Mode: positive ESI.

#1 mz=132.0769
86.097 32 / 90.055 100 = C3H8NO2+ / 132.077 70 = C4H10N3O2+ (precursor)
-> Likely Creatine, CN(CC(=O)O)C(=N)N (C4H9N3O2, [M+H]+). Likely class: Carboxylic acids and derivatives. (p = 0.89). RT = 38 s.
Candidates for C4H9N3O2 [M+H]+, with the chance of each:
  0.89 Creatine, CN(CC(=O)O)C(=N)N
  0.11 not listed

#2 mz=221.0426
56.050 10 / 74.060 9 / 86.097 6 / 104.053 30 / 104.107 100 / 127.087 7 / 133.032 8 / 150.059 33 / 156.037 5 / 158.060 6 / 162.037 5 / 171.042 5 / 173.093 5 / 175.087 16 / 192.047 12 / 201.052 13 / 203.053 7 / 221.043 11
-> Ion formula C6H14KO6+; adduct and structure open. This ion alone may not settle the call. Much of the strong signal is not assigned to this ion. RT = 38 s

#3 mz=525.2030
57.034 8 = C3H5O+ / 61.029 11 = C2H5O2+ / 69.034 87 = C4H5O+ / 83.049 14 = C5H7O+ / 85.029 100 = C4H5O2+ / 87.044 12 = C4H7O2+ / 91.039 11 = C3H7O3+ / 97.029 20 = C5H5O2+ / 99.044 22 = C5H7O2+ / 109.029 8 = C6H5O2+ / 111.044 21 = C6H7O2+ / 127.039 37 = C6H7O3+ / 129.055 36 = C6H9O3+ / 145.050 65 = C6H9O4+ / 147.065 52 = C6H11O4+ / 163.060 22 = C6H11O5+ / 165.076 44 = C6H13O5+ / 183.087 78 = C6H15O6+
-> C18H37O17+; most likely C18H36O17 as [M+H]+. No structure assigned. (p = 0.89). RT = 39 s

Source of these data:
Instrument: Q Exactive
Study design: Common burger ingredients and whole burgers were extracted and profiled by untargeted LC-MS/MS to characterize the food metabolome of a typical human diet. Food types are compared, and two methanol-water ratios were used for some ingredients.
Extract: methanol-water 1:1
Method: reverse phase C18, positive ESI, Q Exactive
Material: Burger
Project: Burger ingredients common human diet
Repository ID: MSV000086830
